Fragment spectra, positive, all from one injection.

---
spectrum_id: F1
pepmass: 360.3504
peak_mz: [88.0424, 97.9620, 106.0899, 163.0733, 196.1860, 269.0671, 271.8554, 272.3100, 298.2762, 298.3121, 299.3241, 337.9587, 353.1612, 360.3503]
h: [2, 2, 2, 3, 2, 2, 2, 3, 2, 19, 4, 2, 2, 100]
Ion formula probably C21H46NO3+. This scan alone may not settle the call. RT 225 s.

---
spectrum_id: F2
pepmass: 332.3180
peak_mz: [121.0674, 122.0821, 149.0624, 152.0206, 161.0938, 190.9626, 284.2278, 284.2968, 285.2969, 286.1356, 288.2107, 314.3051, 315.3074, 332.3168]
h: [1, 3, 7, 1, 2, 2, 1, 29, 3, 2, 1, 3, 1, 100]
Ion formula probably C19H42NO3+. This scan alone may not settle the call. RT 227 s.
Peak assignments: 122.0821 = C4H12NO3+; 284.2968 = C18H38NO+ loss of CH4O2; 314.3051 = C19H40NO2+ loss of H2O; 332.3168 = precursor

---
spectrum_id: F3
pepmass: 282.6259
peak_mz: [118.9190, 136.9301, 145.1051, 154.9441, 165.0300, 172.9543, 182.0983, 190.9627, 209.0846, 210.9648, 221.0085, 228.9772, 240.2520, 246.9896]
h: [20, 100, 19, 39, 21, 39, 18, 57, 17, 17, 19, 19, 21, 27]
Reads as inorganic or metal-containing ion. This scan alone may not settle the call. RT 227 s.

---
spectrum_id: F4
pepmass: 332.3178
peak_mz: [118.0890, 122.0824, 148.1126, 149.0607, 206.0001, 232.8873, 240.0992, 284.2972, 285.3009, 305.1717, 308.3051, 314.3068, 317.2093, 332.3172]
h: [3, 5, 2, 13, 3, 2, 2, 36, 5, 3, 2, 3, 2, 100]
Ion formula probably C19H42NO3+. This scan alone may not settle the call. RT 228 s.
Peak assignments: 122.0824 = C4H12NO3+; 284.2972 = C18H38NO+ loss of CH4O2; 314.3068 = C19H40NO2+ loss of H2O; 332.3172 = precursor

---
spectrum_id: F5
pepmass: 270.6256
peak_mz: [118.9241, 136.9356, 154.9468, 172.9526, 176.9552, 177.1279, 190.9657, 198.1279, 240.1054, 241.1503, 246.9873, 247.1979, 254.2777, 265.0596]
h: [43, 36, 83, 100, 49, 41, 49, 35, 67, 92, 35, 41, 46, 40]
Not annotated. RT 229 s.

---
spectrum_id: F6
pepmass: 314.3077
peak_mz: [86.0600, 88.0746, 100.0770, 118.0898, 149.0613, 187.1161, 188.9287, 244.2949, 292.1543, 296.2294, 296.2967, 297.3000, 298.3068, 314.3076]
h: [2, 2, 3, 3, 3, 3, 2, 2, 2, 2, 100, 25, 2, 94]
Ion formula probably C19H40NO2+. This scan alone may not settle the call. RT 231 s.
Peak assignments: 296.2967 = C19H38NO+ loss of H2O; 314.3076 = precursor

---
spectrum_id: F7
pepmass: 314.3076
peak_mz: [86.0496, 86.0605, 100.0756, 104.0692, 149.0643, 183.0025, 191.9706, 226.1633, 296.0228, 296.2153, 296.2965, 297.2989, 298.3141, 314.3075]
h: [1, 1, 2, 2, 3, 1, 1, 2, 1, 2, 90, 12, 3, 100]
Ion formula probably C19H40NO2+. This scan alone may not settle the call. RT 234 s.
Peak assignments: 296.2965 = C19H38NO+ loss of H2O; 314.3075 = precursor

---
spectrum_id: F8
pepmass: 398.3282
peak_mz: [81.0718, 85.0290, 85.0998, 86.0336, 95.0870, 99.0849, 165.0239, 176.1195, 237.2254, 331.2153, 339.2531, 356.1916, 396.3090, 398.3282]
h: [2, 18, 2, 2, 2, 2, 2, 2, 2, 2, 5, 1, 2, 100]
Ion formula probably C23H44NO4+. Class: Fatty Acyls. RT 236 s.
Peak assignments: 81.0718 = C6H9+; 85.0290 = C4H5O2+; 95.0870 = C7H11+; 339.2531 = C20H35O4+ loss of C3H9N; 398.3282 = precursor

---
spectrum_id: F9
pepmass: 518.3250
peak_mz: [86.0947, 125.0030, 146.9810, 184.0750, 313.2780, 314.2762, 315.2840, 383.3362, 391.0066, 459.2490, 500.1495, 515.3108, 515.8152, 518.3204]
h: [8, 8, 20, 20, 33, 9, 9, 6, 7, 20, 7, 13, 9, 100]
Ion formula probably C24H50NNaO7P+. This scan alone may not settle the call. RT 240 s.

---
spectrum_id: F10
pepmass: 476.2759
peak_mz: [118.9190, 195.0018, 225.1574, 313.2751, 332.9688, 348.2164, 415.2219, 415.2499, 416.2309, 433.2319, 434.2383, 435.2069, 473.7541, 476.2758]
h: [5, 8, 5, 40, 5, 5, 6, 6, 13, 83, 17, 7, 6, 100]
Tentatively the lipid LPE 16:0 (C21H44NO7P, [M+Na]+). RT 242 s.
Peak assignments: 313.2751 = C19H37O3+; 415.2219 = C19H37NaO6P+ loss of C2H7NO; 433.2319 = C19H39NaO7P+ loss of C2H5N; 476.2758 = precursor

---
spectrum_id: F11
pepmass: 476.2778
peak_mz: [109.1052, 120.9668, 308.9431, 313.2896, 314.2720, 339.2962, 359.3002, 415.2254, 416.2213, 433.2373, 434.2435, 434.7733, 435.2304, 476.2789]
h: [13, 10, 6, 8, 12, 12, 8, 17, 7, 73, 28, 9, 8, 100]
Tentatively the lipid LPE 16:0 (C21H44NO7P, [M+Na]+). RT 243 s.
Peak assignments: 314.2720 = C18H36NO3+; 415.2254 = C19H37NaO6P+ loss of C2H7NO; 416.2213 = C18H36NNaO6P+ loss of C3H8O; 433.2373 = C19H39NaO7P+ loss of C2H5N; 476.2789 = precursor

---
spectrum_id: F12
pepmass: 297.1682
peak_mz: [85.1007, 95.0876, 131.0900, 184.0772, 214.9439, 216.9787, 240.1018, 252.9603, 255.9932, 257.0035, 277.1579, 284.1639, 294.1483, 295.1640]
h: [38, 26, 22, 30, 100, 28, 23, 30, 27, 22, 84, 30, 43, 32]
Low-mass fragments fit 95.0876 C7H11+, 85.1007 C6H13+. RT 245 s.

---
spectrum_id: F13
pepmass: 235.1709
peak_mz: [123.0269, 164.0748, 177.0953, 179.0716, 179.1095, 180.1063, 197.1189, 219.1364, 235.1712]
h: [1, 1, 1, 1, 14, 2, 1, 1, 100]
Likely 3,5-Ditert-butyl-4-hydroxybenzaldehyde, CC(C)(C)c1cc(C=O)cc(C(C)(C)C)c1O (C15H22O2, [M+H]+). This scan alone may not settle the call. RT 248 s.
Peak assignments: 179.1095 = C11H15O2+ (*c1cc(C=O)cc(C(C)(C)C)c1O); 235.1712 = precursor
Possible structures for C15H22O2 [M+H]+ (probability): 0.74 3,5-Ditert-butyl-4-hydroxybenzaldehyde, CC(C)(C)c1cc(C=O)cc(C(C)(C)C)c1O; 0.11 3,5-Di-tert-butylsalicylaldehyde, CC(C)(C)c1cc(C=O)c(O)c(C(C)(C)C)c1; 0.15 other

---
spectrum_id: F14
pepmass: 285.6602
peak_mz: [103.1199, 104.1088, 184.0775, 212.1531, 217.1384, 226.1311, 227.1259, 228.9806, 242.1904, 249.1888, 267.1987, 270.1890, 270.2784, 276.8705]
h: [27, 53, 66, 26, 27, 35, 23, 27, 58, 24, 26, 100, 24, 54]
Unassigned. RT 249 s.

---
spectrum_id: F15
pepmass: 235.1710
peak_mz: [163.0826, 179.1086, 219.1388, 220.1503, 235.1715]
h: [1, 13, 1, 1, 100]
Likely 3,5-Ditert-butyl-4-hydroxybenzaldehyde, CC(C)(C)c1cc(C=O)cc(C(C)(C)C)c1O (C15H22O2, [M+H]+). RT 249 s.
Peak assignments: 179.1086 = C11H15O2+ (*c1cc(C=O)cc(C(C)(C)C)c1O); 219.1388 = C14H19O2+ loss of CH4; 235.1715 = precursor
Possible structures for C15H22O2 [M+H]+ (probability): 0.80 3,5-Ditert-butyl-4-hydroxybenzaldehyde, CC(C)(C)c1cc(C=O)cc(C(C)(C)C)c1O; 0.12 3,5-Di-tert-butylsalicylaldehyde, CC(C)(C)c1cc(C=O)c(O)c(C(C)(C)C)c1; 0.08 other

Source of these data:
Species: Mus musculus
Mass spectrometer: Bruker impact HD (Q-TOF)
Sample: time: embryonic day 17.5; material: fetal brain
Title: Maternal and fetal metabolites during MIA (mouse) Streptomycin/control E17.5
